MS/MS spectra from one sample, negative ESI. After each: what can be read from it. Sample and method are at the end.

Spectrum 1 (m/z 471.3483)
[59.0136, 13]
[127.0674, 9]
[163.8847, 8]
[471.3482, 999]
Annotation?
Best ion formula, uncertain: C30H47O4-. Energy setting: 27.5.

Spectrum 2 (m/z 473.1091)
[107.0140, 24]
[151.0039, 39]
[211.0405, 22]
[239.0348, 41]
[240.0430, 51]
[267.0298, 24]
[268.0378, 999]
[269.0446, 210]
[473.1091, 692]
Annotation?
Likely Apigenin 7-O-(6''-O-acetylglucoside), CC(=O)OCC1OC(Oc2cc(O)c3c(=O)cc(-c4ccc(O)cc4)oc3c2)C(O)C(O)C1O or a close isomer (C23H22O11, [M-H]-). Confidence 0.82. Energy setting: 27.5.
Candidates for C23H22O11 [M-H]-, with the chance of each: CC(=O)OCC1OC(Oc2ccc(-c3cc(=O)c4c(O)cc(O)cc4o3)cc2)C(O)C(O)C1O (in silico) (9%); Apigenin 7-O-(6''-O-acetylglucoside), CC(=O)OCC1OC(Oc2cc(O)c3c(=O)cc(-c4ccc(O)cc4)oc3c2)C(O)C(O)C1O (8%); not listed (83%)
Annotated peaks: m/z 268.0378 C15H8O5-•; m/z 269.0446 C15H9O5-; m/z 473.1091 C23H21O11- precursor

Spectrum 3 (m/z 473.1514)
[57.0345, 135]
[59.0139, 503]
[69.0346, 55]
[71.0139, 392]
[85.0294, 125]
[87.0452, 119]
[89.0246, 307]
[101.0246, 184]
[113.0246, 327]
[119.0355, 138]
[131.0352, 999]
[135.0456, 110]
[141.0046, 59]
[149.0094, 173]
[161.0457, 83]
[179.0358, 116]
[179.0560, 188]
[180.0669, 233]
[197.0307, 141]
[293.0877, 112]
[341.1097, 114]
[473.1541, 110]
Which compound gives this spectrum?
Likely formula C17H30O15 ([M-H]-, ion C17H29O15-). Confidence 0.72. Energy setting: 27.5.
Annotated peaks: m/z 57.0345 C3H5O-; m/z 59.0139 C2H3O2-; m/z 69.0346 C4H5O-; m/z 71.0139 C3H3O2-; m/z 85.0294 C4H5O2-; m/z 87.0452 C4H7O2-; m/z 89.0246 C3H5O3-; m/z 101.0246 C4H5O3-; m/z 113.0246 C5H5O3-; m/z 119.0355 C4H7O4-; m/z 131.0352 C5H7O4-; m/z 135.0456 C8H7O2-; m/z 141.0046 C2H5O7-; m/z 149.0094 C4H5O6-; m/z 161.0457 C6H9O5-; m/z 179.0358 C9H7O4-; m/z 179.0560 C6H11O6-; m/z 197.0307 C5H9O8-; m/z 293.0877 C11H17O9-; m/z 341.1097 C12H21O11-; m/z 473.1541 C17H29O15- precursor

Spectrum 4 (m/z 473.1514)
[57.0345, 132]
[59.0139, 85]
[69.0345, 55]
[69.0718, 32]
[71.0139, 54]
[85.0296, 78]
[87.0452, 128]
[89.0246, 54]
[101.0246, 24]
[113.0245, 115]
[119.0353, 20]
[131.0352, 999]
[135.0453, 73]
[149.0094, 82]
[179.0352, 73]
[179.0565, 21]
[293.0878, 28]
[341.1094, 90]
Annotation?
Likely formula C17H30O15 ([M-H]-, ion C17H29O15-). Confidence 0.73. Energy setting: 27.5.
Annotated peaks: m/z 57.0345 C3H5O-; m/z 59.0139 C2H3O2-; m/z 69.0345 C4H5O-; m/z 71.0139 C3H3O2-; m/z 85.0296 C4H5O2-; m/z 87.0452 C4H7O2-; m/z 89.0246 C3H5O3-; m/z 113.0245 C5H5O3-; m/z 131.0352 C5H7O4-; m/z 135.0453 C8H7O2-; m/z 149.0094 C4H5O6-; m/z 179.0352 C9H7O4-; m/z 341.1094 C12H21O11-

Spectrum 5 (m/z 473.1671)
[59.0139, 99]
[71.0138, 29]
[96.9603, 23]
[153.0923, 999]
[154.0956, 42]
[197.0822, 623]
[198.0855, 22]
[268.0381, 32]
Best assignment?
Best ion formula, uncertain: C21H29O12-. Confidence 0.81. Energy setting: 27.5.
Annotated peaks: m/z 59.0139 C2H3O2-; m/z 153.0923 C9H13O2-; m/z 197.0822 C10H13O4-

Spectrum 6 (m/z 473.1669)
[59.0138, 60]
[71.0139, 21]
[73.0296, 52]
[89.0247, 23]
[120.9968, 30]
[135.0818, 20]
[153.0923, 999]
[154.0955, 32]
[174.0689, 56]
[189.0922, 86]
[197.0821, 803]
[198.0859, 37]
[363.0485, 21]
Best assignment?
Best ion formula, uncertain: C21H29O12-. Confidence 0.81. Energy setting: 27.5.
Annotated peaks: m/z 59.0138 C2H3O2-; m/z 73.0296 C3H5O2-; m/z 153.0923 C9H13O2-; m/z 189.0922 C12H13O2-; m/z 197.0821 C10H13O4-

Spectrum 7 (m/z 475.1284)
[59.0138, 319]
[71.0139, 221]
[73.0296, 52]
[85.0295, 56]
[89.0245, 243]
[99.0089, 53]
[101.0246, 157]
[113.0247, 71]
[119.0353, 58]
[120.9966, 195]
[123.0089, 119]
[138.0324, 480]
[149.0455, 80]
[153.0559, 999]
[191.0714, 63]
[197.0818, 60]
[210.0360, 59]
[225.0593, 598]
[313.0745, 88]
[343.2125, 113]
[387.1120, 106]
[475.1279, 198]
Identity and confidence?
Likely formula C20H28O11S ([M-H]-, ion C20H27O11S-). Confidence 0.82. Energy setting: 27.5.
Annotated peaks: m/z 59.0138 C2H3O2-; m/z 71.0139 C3H3O2-; m/z 73.0296 C3H5O2-; m/z 85.0295 C4H5O2-; m/z 89.0245 C3H5O3-; m/z 99.0089 C4H3O3-; m/z 101.0246 C4H5O3-; m/z 113.0247 C5H5O3-; m/z 119.0353 C4H7O4-; m/z 120.9966 C3H5O3S-; m/z 138.0324 C7H6O3-•; m/z 149.0455 C5H9O5-; m/z 153.0559 C8H9O3-; m/z 191.0714 C11H11O3-; m/z 197.0818 C10H13O4-; m/z 225.0593 C11H13O3S-; m/z 313.0745 C14H17O6S-; m/z 387.1120 C17H23O8S- (loss of C3H4O3); m/z 475.1279 C20H27O11S- precursor

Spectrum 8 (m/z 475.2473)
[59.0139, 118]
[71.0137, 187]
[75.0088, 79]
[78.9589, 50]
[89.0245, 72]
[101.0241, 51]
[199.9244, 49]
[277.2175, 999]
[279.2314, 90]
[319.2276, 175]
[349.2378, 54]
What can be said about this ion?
Best ion formula, uncertain: C24H40ClO7-. Confidence 0.66. Energy setting: 27.5.
Annotated peaks: m/z 59.0139 C2H3O2-; m/z 71.0137 C3H3O2-; m/z 75.0088 C2H3O3-; m/z 78.9589 CClO2-; m/z 89.0245 C3H5O3-; m/z 101.0241 C4H5O3-; m/z 277.2175 C18H29O2-; m/z 319.2276 C20H31O3-; m/z 349.2378 C21H33O4-

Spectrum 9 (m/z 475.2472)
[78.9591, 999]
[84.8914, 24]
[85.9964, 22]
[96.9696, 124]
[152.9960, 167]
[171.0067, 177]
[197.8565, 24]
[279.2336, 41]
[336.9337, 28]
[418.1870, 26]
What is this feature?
Tentatively the lipid PA 20:2 (C23H41O8P, [M-H]-). Confidence 0.63. Energy setting: 27.5.
Annotated peaks: m/z 78.9591 O3P-; m/z 96.9696 H2O4P-; m/z 152.9960 C3H6O5P-; m/z 171.0067 C3H8O6P-; m/z 279.2336 C18H31O2-

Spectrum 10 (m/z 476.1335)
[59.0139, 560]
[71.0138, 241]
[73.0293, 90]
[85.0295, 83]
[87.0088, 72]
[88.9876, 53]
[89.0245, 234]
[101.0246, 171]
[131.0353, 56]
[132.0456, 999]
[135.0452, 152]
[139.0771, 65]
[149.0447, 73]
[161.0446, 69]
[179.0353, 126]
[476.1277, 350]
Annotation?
Small ions: 139.0771 C8H11O2-, 101.0246 C4H5O3-, 89.0245 C3H5O3-, 87.0088 C3H3O3-, 85.0295 C4H5O2-, 73.0293 C3H5O2-, 71.0138 C3H3O2-, 59.0139 C2H3O2-. Commonly read as 89.0245 (lactate), though other structures fit. Energy setting: 27.5.

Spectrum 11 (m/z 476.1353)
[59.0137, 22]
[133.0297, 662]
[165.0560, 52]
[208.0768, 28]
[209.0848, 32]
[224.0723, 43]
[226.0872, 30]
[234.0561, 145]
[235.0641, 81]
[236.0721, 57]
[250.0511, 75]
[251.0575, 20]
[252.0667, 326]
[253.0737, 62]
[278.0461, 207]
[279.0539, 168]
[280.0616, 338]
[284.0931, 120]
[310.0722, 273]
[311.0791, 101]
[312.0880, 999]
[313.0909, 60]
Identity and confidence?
Best ion formula, uncertain: C26H22NO8-. Confidence 0.61. Energy setting: 27.5.
Annotated peaks: m/z 133.0297 C8H5O2-; m/z 165.0560 C9H9O3-; m/z 224.0723 C14H10NO2-; m/z 234.0561 C15H8NO2-; m/z 236.0721 C15H10NO2-; m/z 250.0511 C15H8NO3-; m/z 252.0667 C15H10NO3-; m/z 279.0539 C16H9NO4-•; m/z 280.0616 C16H10NO4-; m/z 284.0931 C16H14NO4-; m/z 310.0722 C17H12NO5-; m/z 311.0791 C17H13NO5-•; m/z 312.0880 C17H14NO5-

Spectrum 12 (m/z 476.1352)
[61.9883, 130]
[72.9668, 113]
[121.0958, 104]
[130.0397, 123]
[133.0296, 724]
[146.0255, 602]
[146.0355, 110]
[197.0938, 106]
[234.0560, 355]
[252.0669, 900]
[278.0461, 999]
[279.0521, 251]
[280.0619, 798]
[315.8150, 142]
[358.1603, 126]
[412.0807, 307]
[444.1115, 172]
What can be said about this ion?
Best ion formula, uncertain: C26H22NO8-. Confidence 0.70. Energy setting: 27.5.
Annotated peaks: m/z 133.0296 C8H5O2-; m/z 234.0560 C15H8NO2-; m/z 252.0669 C15H10NO3-; m/z 280.0619 C16H10NO4-; m/z 444.1115 C25H18NO7- (loss of CH4O)

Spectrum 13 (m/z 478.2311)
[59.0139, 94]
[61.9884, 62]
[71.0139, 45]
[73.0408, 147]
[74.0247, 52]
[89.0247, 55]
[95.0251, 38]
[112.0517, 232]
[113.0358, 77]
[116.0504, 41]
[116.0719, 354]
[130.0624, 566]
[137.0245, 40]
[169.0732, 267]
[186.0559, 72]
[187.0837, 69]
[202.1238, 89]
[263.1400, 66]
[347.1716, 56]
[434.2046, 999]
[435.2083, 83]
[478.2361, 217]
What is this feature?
Ranked ion formulas (unconfirmed): C22H32N5O7- (96% of fragment height). Small ions: 116.0719 C5H10NO2-, 113.0358 C4H5N2O2-, 112.0517 C4H6N3O-, 89.0247 C3H5O3-, 74.0247 C2H4NO2-, 73.0408 C2H5N2O-, 59.0139 C2H3O2-. Energy setting: 27.5.

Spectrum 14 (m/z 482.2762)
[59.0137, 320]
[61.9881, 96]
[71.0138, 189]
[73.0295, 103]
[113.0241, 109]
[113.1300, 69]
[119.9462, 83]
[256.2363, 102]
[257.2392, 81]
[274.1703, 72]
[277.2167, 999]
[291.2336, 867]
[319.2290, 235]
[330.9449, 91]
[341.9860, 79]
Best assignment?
Ranked ion formulas (unconfirmed): C25H40NO8- (69% of fragment height). If right, neutral C25H41NO8, [M-H]-. Assuming C25H40NO8-: assigned ions: 319.2290 C20H31O3-, 291.2336 C19H31O2-, 277.2167 C18H29O2-, 113.0241 C5H5O3-, 73.0295 C3H5O2-, 71.0138 C3H3O2-, 59.0137 C2H3O2-. Energy setting: 27.5.

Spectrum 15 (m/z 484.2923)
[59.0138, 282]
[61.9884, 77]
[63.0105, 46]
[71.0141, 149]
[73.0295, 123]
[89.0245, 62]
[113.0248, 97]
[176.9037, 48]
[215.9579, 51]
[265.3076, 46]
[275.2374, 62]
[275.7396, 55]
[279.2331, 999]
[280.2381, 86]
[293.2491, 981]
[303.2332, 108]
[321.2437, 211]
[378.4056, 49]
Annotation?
Ranked ion formulas (unconfirmed): C25H42NO8- (76% of fragment height); C26H46NO3S2- (79% of fragment height). Assuming C25H42NO8-: assigned ions: 321.2437 C20H33O3-, 303.2332 C20H31O2-, 293.2491 C19H33O2-, 279.2331 C18H31O2-, 275.2374 C19H31O-, 113.0248 C5H5O3-, 89.0245 C3H5O3-, 73.0295 C3H5O2-, 71.0141 C3H3O2-, 59.0138 C2H3O2-. Energy setting: 27.5.

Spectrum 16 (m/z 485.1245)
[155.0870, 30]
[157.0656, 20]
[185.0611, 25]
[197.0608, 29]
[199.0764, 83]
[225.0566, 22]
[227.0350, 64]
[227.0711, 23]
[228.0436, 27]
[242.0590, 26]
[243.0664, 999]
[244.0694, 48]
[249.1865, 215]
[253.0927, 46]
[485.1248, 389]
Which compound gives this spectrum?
Likely formula C28H22O8 ([M-H]-, ion C28H21O8-). Confidence 0.72. Energy setting: 27.5.
Candidates for C28H22O8 [M-H]-, with the chance of each: cassigarol E, Oc1cc(O)cc(C=Cc2ccc3c(c2)OC(c2ccc(O)c(O)c2)C(c2cc(O)cc(O)c2)O3)c1 (24%); Maackin, Oc1cc(O)cc(C=Cc2ccc3c(c2)OC(c2cc(O)cc(O)c2)C(c2ccc(O)c(O)c2)O3)c1 (16%); scirpusin B, Oc1cc(O)cc(C2c3c(C=Cc4ccc(O)c(O)c4)cc(O)cc3OC2c2ccc(O)c(O)c2)c1 (14%); Oc1cc(O)cc(C=Cc2ccc3c(c2)OC(c2cc(O)cc(O)c2)C(c2cc(O)cc(O)c2)O3)c1 (12%); Oc1cc(O)cc(C=Cc2cc(O)c3c(c2)C(c2cc(O)cc(O)c2)C(c2ccc(O)c(O)c2)O3)c1 (6%); not listed (28%)
Annotated peaks: m/z 199.0764 C13H11O2-; m/z 227.0350 C13H7O4-; m/z 243.0664 C14H11O4-; m/z 485.1248 C28H21O8- precursor

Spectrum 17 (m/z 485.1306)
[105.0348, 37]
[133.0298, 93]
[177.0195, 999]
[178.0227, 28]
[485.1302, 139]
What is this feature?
Ranked ion formulas (unconfirmed): C22H21N4O9- (100% of fragment height). Energy setting: 27.5.

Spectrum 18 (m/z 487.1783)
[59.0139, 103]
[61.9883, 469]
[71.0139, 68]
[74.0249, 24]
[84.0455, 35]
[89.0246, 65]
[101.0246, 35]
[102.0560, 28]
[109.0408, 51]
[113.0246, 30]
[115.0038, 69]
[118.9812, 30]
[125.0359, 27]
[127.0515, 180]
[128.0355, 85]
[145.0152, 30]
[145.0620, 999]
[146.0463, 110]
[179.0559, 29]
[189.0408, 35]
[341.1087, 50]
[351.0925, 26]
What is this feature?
Ranked ion formulas (unconfirmed): C17H31N2O14- (94% of fragment height). Assuming C17H31N2O14-: fragments: 341.1087 C12H21O11-, 146.0463 C5H8NO4-, 145.0620 C5H9N2O3-, 128.0355 C5H6NO3-, 127.0515 C5H7N2O2-, 115.0038 C4H3O4-, 109.0408 C5H5N2O-, 89.0246 C3H5O3-, 71.0139 C3H3O2-, 59.0139 C2H3O2-. Energy setting: 27.5.

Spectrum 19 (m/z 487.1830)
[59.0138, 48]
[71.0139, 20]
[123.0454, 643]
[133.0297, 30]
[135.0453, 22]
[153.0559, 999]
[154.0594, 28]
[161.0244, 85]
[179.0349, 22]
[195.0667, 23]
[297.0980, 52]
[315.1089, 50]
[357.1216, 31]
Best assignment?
Best ion formula, uncertain: C22H31O12-. Confidence 0.88. Energy setting: 27.5.
Annotated peaks: m/z 59.0138 C2H3O2-; m/z 123.0454 C7H7O2-; m/z 153.0559 C8H9O3-; m/z 161.0244 C9H5O3-; m/z 297.0980 C14H17O7-; m/z 315.1089 C14H19O8-

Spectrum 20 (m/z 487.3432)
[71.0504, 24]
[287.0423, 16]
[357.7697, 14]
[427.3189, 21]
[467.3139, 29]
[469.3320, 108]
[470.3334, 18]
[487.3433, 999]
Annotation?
Best ion formula, uncertain: C30H47O5-. This spectrum alone may not be enough to confirm it. Confidence 0.68. Energy setting: 27.5.
Annotated peaks: m/z 71.0504 C4H7O-; m/z 469.3320 C30H45O4- (loss of H2O); m/z 487.3433 C30H47O5- precursor

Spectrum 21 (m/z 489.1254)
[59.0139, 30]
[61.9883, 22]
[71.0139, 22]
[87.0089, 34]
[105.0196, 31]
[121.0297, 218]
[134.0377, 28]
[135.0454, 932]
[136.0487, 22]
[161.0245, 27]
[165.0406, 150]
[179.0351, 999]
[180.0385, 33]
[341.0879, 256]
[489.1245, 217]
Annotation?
Likely formula C20H26O14 ([M-H]-, ion C20H25O14-). Confidence 0.90. Energy setting: 27.5.
Annotated peaks: m/z 121.0297 C7H5O2-; m/z 135.0454 C8H7O2-; m/z 165.0406 C5H9O6-; m/z 179.0351 C9H7O4-; m/z 341.0879 C15H17O9-; m/z 489.1245 C20H25O14- precursor

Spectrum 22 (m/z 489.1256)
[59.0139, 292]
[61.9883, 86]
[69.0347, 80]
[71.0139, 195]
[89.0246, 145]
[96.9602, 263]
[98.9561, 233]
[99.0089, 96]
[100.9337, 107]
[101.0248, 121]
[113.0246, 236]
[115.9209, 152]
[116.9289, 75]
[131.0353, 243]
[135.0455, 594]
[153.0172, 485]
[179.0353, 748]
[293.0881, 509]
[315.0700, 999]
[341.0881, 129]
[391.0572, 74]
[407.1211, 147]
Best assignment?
Likely formula C20H26O14 ([M-H]-, ion C20H25O14-). Confidence 0.95. Energy setting: 27.5.
Annotated peaks: m/z 59.0139 C2H3O2-; m/z 69.0347 C4H5O-; m/z 71.0139 C3H3O2-; m/z 89.0246 C3H5O3-; m/z 99.0089 C4H3O3-; m/z 101.0248 C4H5O3-; m/z 113.0246 C5H5O3-; m/z 131.0353 C5H7O4-; m/z 135.0455 C8H7O2-; m/z 179.0353 C9H7O4-; m/z 293.0881 C11H17O9-; m/z 341.0881 C15H17O9-; m/z 407.1211 C16H23O12- (loss of C4H2O2)

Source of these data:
Study organism: Clematis chinensis
Acquired on: Q Exactive
Project: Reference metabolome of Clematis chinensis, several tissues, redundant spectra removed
